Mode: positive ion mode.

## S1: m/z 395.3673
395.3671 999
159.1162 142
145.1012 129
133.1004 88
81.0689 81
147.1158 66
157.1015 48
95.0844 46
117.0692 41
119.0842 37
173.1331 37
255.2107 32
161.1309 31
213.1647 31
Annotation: Best ion formula, uncertain: C29H47+. Elutes at 418 s.
Peak assignments: 81.0689 C6H9+; 95.0844 C7H11+; 117.0692 C9H9+; 133.1004 C10H13+; 145.1012 C11H13+; 147.1158 C11H15+; 157.1015 C12H13+; 159.1162 C12H15+; 173.1331 C13H17+; 255.2107 C19H27+; 395.3671 precursor
Ranked candidates: 19% Ikshusterol, CCC(CCC(C)C1CCC2C3C(O)C=C4CC(O)CCC4(C)C3CCC12C)C(C)C as [M+H-2H2O]+; 4% Stigmast-4-ene-3,6-diol, CCC(CCC(C)C1CCC2C3CC(O)C4=CC(O)CCC4(C)C3CCC12C)C(C)C as [M+H-2H2O]+; 4% CCC(CCC(C)C1CCC2C3C=CC4=CC=CCC4(C)C3CCC12C)C(C)C as [M+H]+; 73% other

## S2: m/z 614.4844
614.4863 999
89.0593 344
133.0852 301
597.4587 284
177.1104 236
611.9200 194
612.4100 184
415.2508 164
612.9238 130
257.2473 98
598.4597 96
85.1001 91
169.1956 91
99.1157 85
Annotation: Neutral losses: NH3 to 597.4587. Low-mass fragments fit 89.0593 C4H9O2+. Possible markers: 89.0593 (polyethylene glycol unit). Elutes at 397 s.

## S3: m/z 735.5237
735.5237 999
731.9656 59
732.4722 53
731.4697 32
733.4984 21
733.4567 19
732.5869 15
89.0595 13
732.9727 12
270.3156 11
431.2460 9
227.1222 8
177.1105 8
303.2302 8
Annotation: Best ion formula, uncertain: C37H76NaO12+. Another ion of the same compound would help confirm this. Elutes at 408 s.

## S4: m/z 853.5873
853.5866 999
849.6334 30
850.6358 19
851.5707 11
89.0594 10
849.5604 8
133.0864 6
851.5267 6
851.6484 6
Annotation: Best ion formula, uncertain: C42H86NaO15+. Another ion of the same compound would help confirm this. Elutes at 411 s.

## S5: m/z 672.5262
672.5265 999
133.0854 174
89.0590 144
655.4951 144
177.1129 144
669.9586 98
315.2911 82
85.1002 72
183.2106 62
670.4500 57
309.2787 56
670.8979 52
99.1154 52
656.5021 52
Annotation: Best ion formula, uncertain: C34H74NO11+. Elutes at 415 s.

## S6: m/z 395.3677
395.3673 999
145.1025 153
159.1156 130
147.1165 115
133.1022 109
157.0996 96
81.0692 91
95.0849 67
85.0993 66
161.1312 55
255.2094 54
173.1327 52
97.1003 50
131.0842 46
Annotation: Composition C29H47+; not identified further. This scan alone may not settle the call. Elutes at 412 s.
Peak assignments: 81.0692 C6H9+; 95.0849 C7H11+; 97.1003 C7H13+; 147.1165 C11H15+; 159.1156 C12H15+; 161.1312 C12H17+; 173.1327 C13H17+; 255.2094 C19H27+; 395.3673 precursor

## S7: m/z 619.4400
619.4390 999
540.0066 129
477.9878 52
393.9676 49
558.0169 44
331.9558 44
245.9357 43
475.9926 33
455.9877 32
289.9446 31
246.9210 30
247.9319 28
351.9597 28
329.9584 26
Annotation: Composition C31H64NaO10+; not identified further. Another ion of the same compound would help confirm this. Elutes at 398 s.

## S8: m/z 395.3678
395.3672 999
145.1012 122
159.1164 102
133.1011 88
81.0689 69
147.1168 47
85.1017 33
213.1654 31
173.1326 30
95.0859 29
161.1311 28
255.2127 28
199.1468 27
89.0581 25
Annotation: Best ion formula, uncertain: C29H47+. Class: Steroids and steroid derivatives. Elutes at 413 s.
Peak assignments: 81.0689 C6H9+; 85.1017 C6H13+; 95.0859 C7H11+; 133.1011 C10H13+; 145.1012 C11H13+; 147.1168 C11H15+; 159.1164 C12H15+; 173.1326 C13H17+; 199.1468 C15H19+; 395.3672 precursor
Ranked candidates: 19% Ikshusterol, CCC(CCC(C)C1CCC2C3C(O)C=C4CC(O)CCC4(C)C3CCC12C)C(C)C as [M+H-2H2O]+; 4% Stigmast-4-ene-3,6-diol, CCC(CCC(C)C1CCC2C3CC(O)C4=CC(O)CCC4(C)C3CCC12C)C(C)C as [M+H-2H2O]+; 4% CCC(CCC(C)C1CCC2C3C=CC4=CC=CCC4(C)C3CCC12C)C(C)C as [M+H]+; 73% other

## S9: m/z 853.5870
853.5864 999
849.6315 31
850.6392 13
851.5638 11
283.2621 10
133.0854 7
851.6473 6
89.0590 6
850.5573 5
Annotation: Best ion formula, uncertain: C42H86NaO15+. Another ion of the same compound would help confirm this. Elutes at 419 s.

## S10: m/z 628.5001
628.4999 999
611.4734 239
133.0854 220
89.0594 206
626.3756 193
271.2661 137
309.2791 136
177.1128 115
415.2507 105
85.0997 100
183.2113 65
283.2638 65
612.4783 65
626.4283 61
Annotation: Composition C32H70NO10+; not identified further. Elutes at 417 s.

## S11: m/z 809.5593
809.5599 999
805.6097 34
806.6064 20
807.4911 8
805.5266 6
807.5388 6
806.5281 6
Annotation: Best ion formula, uncertain: C43H83KN2O7P+. Another ion of the same compound would help confirm this. Elutes at 411 s.

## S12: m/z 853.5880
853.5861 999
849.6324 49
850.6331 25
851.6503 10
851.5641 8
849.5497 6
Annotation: Best ion formula, uncertain: C42H86NaO15+. Another ion of the same compound would help confirm this. Elutes at 410 s.

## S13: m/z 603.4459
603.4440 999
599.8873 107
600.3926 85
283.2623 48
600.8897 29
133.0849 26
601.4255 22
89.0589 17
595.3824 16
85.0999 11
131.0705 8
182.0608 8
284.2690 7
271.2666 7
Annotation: Low-mass fragments fit 131.0705 C6H11O3+, 89.0589 C4H9O2+. Possible markers: 89.0589 (polyethylene glycol unit). Elutes at 413 s.

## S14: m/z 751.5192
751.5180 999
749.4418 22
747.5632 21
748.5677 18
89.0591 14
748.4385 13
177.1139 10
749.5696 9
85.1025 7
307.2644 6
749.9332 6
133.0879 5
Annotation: Best ion formula, uncertain: C37H76NaO13+. Another ion of the same compound would help confirm this. Elutes at 394 s.

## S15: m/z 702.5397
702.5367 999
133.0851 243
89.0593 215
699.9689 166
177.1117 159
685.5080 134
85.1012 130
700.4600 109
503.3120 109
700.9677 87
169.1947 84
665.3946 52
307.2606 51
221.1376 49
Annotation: Best ion formula, uncertain: C35H76NO12+. This scan alone may not settle the call. Elutes at 397 s.

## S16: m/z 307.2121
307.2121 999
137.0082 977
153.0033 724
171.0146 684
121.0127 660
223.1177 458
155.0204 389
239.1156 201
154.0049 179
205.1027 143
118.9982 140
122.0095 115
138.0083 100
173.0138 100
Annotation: Best ion formula, uncertain: C15H31O6+. This scan alone may not settle the call. Elutes at 400 s.

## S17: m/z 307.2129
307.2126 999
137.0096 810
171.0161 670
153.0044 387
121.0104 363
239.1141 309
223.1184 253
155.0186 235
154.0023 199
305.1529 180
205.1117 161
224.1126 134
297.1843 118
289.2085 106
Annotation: Best ion formula, uncertain: C15H31O6+. This scan alone may not settle the call. Much of the strong signal is not assigned to this ion. Elutes at 400 s.

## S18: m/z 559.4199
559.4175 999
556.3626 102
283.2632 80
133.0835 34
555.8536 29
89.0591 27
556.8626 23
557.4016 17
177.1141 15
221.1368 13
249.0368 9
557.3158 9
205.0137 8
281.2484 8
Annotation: Low-mass fragments fit 89.0591 C4H9O2+. Possible markers: 89.0591 (polyethylene glycol unit). Elutes at 416 s.

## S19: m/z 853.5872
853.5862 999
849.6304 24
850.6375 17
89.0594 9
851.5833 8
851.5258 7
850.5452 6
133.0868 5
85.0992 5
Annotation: Best ion formula, uncertain: C42H86NaO15+. Another ion of the same compound would help confirm this. Elutes at 409 s.

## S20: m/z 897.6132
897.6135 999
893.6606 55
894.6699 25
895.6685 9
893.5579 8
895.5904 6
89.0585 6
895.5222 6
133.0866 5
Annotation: Best ion formula, uncertain: C44H90NaO16+. Another ion of the same compound would help confirm this. Elutes at 409 s.

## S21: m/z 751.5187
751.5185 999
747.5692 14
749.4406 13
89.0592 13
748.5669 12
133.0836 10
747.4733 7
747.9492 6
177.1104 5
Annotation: Composition C37H76NaO13+; not identified further. Another ion of the same compound would help confirm this. Elutes at 396 s.

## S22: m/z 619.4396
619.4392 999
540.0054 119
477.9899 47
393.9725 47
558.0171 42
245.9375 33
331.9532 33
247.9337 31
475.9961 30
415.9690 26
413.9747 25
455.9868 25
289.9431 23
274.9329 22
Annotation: Composition C31H64NaO10+; not identified further. Another ion of the same compound would help confirm this. Elutes at 400 s.

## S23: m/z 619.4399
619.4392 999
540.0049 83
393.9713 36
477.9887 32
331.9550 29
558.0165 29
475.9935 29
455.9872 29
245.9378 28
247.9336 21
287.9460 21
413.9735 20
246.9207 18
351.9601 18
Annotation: Composition C31H64NaO10+; not identified further. Another ion of the same compound would help confirm this. Elutes at 399 s.

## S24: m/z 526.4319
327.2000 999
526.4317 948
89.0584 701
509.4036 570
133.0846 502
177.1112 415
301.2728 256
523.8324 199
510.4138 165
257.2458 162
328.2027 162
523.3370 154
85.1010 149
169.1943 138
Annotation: Best ion formula, uncertain: C27H60NO8+. Class: Organooxygen compounds. Elutes at 401 s.
Peak assignments: 85.1010 C6H13+; 169.1943 C12H25+; 257.2458 C16H33O2+; 327.2000 C14H31O8+; 509.4036 C27H57O8+ (NH3 lost); 526.4317 precursor
Ranked candidates for C27H56O8 [M+NH4]+: 12% CCCCCCCCCCCCCOCCOCCOCCOCCOCCOCCOCCO; 88% other

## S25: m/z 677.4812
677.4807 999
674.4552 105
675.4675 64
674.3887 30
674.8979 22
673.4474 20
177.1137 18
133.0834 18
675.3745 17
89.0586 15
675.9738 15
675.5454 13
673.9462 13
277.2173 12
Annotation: Best ion formula, uncertain: C34H70NaO11+. Another ion of the same compound would help confirm this. Elutes at 394 s.

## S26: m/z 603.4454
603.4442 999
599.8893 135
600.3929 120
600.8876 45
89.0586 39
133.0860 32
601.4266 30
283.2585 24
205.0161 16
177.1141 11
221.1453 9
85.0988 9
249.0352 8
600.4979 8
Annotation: Low-mass fragments fit 133.0860 C6H13O3+. Possible markers: 133.0860 (polyethylene glycol unit). Elutes at 411 s.

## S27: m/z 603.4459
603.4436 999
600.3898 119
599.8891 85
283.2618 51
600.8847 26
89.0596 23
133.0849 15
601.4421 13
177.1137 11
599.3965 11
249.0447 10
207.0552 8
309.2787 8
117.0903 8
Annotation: Low-mass fragments fit 89.0596 C4H9O2+. Possible markers: 89.0596 (polyethylene glycol unit). Elutes at 412 s.

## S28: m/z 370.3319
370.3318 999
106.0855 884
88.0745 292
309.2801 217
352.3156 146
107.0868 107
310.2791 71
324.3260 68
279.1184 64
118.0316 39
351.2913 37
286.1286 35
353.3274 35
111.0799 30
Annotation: Composition C22H44NO3+; not identified further. This scan alone may not settle the call. Elutes at 399 s.
Peak assignments: 106.0855 C4H12NO2+; 324.3260 C21H42NO+ (CH2O2 lost); 370.3318 precursor

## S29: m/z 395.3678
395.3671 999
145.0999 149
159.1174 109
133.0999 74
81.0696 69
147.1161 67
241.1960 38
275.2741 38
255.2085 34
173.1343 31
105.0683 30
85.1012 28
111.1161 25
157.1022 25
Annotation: Composition C29H47+; not identified further. This scan alone may not settle the call. Elutes at 412 s.
Peak assignments: 81.0696 C6H9+; 85.1012 C6H13+; 111.1161 C8H15+; 147.1161 C11H15+; 159.1174 C12H15+; 395.3671 precursor
